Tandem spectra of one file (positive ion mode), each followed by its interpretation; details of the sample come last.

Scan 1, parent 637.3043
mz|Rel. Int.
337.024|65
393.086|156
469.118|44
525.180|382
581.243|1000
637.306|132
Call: Precursor loses C4H8 to 581.243. Tentative composition C33H51O8P2+. This ion alone may not settle the call. (p = 0.68). Retention 8.0 min.

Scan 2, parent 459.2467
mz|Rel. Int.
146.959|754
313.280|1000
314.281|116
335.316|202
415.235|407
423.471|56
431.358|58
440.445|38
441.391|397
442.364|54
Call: Tentative composition C21H41NaO7P+. A better scan would help confirm this. Retention 7.7 min.

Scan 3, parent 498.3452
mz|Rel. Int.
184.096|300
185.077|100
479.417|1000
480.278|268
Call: Ion formula C24H51NO7P+; adduct and structure open. The selected precursor is its M+2 isotope peak. Retention 7.5 min.

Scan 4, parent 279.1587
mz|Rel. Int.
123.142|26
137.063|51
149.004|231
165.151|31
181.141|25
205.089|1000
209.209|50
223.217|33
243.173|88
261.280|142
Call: Ion formula C16H23O4+; adduct and structure open. A better scan would help confirm this. Some main peaks are unassigned, so the spectrum may be mixed. Retention 7.6 min.

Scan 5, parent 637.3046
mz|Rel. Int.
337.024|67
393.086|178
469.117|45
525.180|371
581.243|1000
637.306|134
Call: Precursor loses C4H8 to 581.243. Candidate ion formulas, none certain: C29H49O15+ (92% of fragment height). The first would be C29H48O15 as [M+H]+. Retention 8.3 min.

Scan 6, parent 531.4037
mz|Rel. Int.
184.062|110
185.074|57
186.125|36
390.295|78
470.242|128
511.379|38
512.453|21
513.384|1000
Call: Tentative composition C33H55O5+. A better scan would help confirm this. Some main peaks are unassigned, so the spectrum may be mixed. Retention 7.9 min.

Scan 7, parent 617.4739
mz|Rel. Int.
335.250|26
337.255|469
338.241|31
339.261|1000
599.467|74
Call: Tentative composition C36H66NaO6+. This ion alone may not settle the call. Retention 8.6 min.

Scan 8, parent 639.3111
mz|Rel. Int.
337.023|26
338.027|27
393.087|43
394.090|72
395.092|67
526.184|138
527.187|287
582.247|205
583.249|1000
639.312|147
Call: Precursor loses C4H8 to 583.249. Candidate ion formulas, none certain: C31H47N2O12+ (70% of fragment height). Retention 8.2 min.

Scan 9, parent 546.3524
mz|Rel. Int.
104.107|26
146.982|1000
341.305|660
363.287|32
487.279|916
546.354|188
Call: Precursor loses C3H9N to 487.279. Probably LPC 18:0, C26H54NO7P, as [M+Na]+. (p = 0.74). Retention 8.8 min.

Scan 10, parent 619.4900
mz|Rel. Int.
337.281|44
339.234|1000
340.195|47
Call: Tentative composition C36H68NaO6+. A better scan would help confirm this. Retention 9.0 min.

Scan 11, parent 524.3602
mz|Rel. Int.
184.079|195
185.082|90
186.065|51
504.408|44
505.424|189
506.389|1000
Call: Tentative composition C26H53NO7P+. The selected precursor is its M+2 isotope peak. Retention 7.8 min.

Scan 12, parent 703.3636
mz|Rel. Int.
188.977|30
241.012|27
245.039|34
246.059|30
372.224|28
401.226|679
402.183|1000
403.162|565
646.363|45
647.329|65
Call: Tentative composition C35H59O10P2+. The selected precursor is its M+2 isotope peak. Retention 8.7 min.

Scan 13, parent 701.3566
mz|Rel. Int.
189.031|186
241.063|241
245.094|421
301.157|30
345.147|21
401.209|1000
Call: Tentative composition C35H59O10P2+. (p = 0.75). Retention 8.6 min.

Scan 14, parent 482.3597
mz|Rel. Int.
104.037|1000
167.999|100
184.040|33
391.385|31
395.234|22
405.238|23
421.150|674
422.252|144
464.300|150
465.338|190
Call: Ion formula C24H53NO6P+; adduct and structure open. A better scan would help confirm this. Retention 8.5 min.

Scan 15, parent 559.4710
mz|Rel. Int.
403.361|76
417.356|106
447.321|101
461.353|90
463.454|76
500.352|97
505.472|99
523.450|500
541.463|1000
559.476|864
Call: Precursor loses 2 H2O to 523.450. Candidate ion formulas, none certain: C36H63O4+ (30% of fragment height). The first would be C36H62O4 as [M+H]+. Retention 8.5 min.

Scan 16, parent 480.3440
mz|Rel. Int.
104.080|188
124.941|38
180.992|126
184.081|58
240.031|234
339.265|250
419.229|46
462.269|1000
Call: Tentative composition C24H51NO6P+. A better scan would help confirm this. Retention 8.2 min.

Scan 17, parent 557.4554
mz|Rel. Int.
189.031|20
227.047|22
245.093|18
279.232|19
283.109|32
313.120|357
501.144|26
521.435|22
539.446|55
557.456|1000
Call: Precursor loses H2O to 539.446. Ion formula C36H61O4+; adduct and structure open. This ion alone may not settle the call. Retention 8.9 min.

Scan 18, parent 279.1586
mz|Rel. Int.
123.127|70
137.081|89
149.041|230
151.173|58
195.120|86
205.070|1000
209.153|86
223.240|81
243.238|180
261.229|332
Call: Tentative composition C16H23O4+. Some main peaks are unassigned, so the spectrum may be mixed. Retention 8.6 min.

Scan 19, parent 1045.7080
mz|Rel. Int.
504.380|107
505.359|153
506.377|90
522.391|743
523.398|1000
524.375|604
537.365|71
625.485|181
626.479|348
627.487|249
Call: Tentative composition C52H105N2O14P2+. The selected precursor is its M+2 isotope peak. Retention 7.9 min.

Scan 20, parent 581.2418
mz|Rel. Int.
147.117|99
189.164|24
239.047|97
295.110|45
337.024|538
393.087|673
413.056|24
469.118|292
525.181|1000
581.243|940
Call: Precursor loses C4H8 to 525.181. Small ions: 147.117 C11H15+. Candidate ion formulas, none certain: C29H43O8P2+ (97% of fragment height). Retention 8.0 min.

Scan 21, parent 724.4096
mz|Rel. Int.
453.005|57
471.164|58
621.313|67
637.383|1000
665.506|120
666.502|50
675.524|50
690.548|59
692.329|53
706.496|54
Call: Candidate ion formulas, none certain: C34H62NO15+ (35% of fragment height). Retention 8.2 min.

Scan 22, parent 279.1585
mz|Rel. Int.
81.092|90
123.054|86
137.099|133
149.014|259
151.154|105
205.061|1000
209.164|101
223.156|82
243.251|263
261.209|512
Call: Ion formula C16H23O4+; adduct and structure open. A better scan would help confirm this. Some main peaks are unassigned, so the spectrum may be mixed. Retention 8.2 min.

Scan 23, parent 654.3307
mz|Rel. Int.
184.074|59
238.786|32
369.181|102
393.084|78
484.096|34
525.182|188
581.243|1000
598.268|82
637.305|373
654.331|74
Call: Precursor loses NH3 to 637.305. Tentative composition C33H54NO8P2+. (p = 0.58). Retention 8.0 min.
Structure candidates for C33H50O8P2 [M+NH4]+, most likely first: CC(C)(C)c1ccc(OP2(=O)OCC3(CO2)COP(=O)(Oc2ccc(C(C)(C)C)cc2C(C)(C)C)OC3)c(C(C)(C)C)c1 33% | none of these 67%

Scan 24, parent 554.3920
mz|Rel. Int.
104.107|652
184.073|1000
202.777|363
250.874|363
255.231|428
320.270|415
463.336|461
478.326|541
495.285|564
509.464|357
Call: Tentative composition C26H57N3O7P+. A better scan would help confirm this. Retention 7.7 min.

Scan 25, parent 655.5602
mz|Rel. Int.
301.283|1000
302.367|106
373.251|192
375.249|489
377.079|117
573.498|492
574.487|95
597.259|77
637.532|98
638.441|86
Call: Tentative composition C38H75N2O6+. A better scan would help confirm this. Retention 9.0 min.

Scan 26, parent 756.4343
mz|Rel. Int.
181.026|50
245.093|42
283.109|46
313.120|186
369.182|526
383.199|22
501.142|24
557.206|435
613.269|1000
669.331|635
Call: Candidate ion formulas, none certain: C33H67NNaO16+ (100% of fragment height). Retention 9.0 min.

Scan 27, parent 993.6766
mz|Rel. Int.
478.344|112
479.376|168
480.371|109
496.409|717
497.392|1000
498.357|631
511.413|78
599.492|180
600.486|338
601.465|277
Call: Tentative composition C48H101N2O14P2+. The selected precursor is its M+2 isotope peak. (p = 0.81). Retention 7.6 min.

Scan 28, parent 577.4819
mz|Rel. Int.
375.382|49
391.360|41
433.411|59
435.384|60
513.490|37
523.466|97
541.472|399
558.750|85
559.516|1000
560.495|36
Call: Ion formula C36H65O5+; adduct and structure open. A better scan would help confirm this. Some main peaks are unassigned, so the spectrum may be mixed. Retention 8.2 min.

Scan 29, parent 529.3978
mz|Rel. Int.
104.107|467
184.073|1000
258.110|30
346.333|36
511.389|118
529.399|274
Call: Precursor loses H2O to 511.389. Small ions: 104.107 C5H14NO+. Candidate ion formulas, none certain: C32H53N2O4+ (89% of fragment height). The first would be C32H52N2O4 as [M+H]+. Retention 7.8 min.

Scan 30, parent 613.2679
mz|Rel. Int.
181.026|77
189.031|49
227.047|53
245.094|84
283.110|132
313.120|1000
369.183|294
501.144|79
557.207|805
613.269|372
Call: Precursor loses C4H8 to 557.207. Candidate ion formulas, none certain: C30H47O9P2+ (100% of fragment height). Retention 9.0 min.

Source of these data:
Organism: Homo sapiens
Instrument: LTQ Velos ETD
Clinical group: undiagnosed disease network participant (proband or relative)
Material: blood plasma
Method: LC-MS/MS lipidomics positive mode
Study: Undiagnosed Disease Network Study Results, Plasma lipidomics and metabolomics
